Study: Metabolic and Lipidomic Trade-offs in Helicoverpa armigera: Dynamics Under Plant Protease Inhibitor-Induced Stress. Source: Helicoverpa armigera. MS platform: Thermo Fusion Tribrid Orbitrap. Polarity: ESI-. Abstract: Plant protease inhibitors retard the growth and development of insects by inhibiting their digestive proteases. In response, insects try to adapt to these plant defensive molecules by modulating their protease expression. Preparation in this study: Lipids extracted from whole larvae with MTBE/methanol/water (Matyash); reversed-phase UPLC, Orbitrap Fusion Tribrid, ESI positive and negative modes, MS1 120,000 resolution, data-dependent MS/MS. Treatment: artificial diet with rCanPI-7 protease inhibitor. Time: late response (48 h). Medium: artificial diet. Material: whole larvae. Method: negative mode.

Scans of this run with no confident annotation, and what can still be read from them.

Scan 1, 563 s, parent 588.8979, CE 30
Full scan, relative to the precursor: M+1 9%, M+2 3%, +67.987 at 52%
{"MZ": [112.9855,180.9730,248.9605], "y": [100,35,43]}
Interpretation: Likely inorganic or metal-containing ion. (p = 0.80)

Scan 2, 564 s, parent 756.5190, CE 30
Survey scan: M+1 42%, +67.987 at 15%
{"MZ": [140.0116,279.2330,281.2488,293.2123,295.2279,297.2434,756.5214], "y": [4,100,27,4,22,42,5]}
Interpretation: Ion C41H75NO9P-, likely [M-H]- of C41H76NO9P; structure open. Class: Glycerophospholipids. (p = 0.97).
Annotated peaks: 140.0116 C2H7NO4P- | 279.2330 C18H31O2- | 281.2488 C18H33O2- | 293.2123 C18H29O3- | 295.2279 C18H31O3- | 297.2434 C18H33O3- | 756.5214 precursor

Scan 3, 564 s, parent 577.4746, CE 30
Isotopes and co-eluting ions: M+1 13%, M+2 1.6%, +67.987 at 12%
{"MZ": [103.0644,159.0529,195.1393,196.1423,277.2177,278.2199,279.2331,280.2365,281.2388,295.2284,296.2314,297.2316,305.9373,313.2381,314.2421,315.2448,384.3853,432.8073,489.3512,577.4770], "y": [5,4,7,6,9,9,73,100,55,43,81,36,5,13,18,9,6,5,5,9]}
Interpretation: Ion formula probably C36H63O5-. What was isolated is the M+2 isotope of that ion.

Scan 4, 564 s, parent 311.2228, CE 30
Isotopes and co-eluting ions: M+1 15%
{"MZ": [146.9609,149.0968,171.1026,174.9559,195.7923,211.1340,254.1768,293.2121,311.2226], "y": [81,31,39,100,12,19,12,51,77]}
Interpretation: Ion formula probably C18H31O4-.

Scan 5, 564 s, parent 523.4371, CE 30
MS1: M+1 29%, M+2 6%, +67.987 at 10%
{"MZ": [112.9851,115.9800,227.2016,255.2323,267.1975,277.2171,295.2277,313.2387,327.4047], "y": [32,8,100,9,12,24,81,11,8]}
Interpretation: Ion formula probably C32H59O5-. (p = 0.89).
Annotated peaks: 227.2016 C14H27O2- | 255.2323 C16H31O2- | 267.1975 C16H27O3- | 277.2171 C18H29O2- | 295.2277 C18H31O3- | 313.2387 C18H33O4-

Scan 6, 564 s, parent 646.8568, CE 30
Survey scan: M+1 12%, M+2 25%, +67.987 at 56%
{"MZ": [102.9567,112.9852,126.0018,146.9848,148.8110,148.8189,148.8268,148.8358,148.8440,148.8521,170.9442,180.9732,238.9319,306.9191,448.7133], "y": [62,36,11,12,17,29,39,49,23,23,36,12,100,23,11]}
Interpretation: Likely inorganic or metal-containing ion. (p = 0.80)

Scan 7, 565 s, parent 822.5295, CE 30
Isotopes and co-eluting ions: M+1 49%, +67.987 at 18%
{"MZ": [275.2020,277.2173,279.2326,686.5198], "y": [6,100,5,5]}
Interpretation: A weak lead: PC 36:6, C44H76NO8P, [M+HCOO]-. (p = 0.54).
Annotated peaks: 275.2020 C18H27O2- | 277.2173 C18H29O2- | 279.2326 C18H31O2-

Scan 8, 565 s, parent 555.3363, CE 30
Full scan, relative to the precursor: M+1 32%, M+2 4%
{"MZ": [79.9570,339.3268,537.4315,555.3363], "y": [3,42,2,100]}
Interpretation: Ion C30H51O7S-, likely [M-H]- of C30H52O7S; structure open. This scan alone may not settle the call. (p = 0.89).
Annotated peaks: 339.3268 C22H43O2- | 555.3363 precursor

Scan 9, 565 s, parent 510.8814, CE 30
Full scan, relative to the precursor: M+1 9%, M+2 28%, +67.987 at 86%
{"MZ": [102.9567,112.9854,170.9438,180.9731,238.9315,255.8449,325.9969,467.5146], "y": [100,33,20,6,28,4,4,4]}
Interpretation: Likely inorganic or metal-containing ion. (p = 0.80)

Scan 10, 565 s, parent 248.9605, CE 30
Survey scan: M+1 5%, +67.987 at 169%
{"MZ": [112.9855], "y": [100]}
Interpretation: Likely inorganic or metal-containing ion. (p = 0.65)

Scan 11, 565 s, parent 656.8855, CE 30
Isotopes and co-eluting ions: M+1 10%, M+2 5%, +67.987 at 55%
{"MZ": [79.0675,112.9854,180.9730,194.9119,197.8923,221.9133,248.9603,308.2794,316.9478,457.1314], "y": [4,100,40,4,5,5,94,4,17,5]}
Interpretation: Likely inorganic or metal-containing ion. (p = 0.80)

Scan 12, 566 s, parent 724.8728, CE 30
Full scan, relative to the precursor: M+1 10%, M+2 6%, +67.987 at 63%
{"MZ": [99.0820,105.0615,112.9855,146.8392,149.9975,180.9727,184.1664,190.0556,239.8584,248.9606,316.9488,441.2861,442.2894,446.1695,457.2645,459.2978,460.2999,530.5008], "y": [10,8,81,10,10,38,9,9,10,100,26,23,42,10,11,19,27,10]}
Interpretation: Probably not a sample metabolite as such: salt cluster ion, C11H7O18F6Na8-. (p = 0.85)

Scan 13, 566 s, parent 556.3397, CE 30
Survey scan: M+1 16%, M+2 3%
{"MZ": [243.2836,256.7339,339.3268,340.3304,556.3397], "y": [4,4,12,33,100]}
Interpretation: Ion formula C30H51O7S-; adduct and structure open. What was isolated is the M+1 isotope of that ion.

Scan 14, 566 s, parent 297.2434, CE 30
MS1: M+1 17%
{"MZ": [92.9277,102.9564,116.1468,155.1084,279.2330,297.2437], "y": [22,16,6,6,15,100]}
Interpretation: Ion formula C18H33O3-; adduct and structure open.

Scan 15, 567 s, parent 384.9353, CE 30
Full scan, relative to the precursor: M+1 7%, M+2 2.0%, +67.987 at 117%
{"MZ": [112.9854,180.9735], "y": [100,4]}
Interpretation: Probably not a sample metabolite as such: salt cluster ion, C6O6F9Na2-. (p = 0.96)
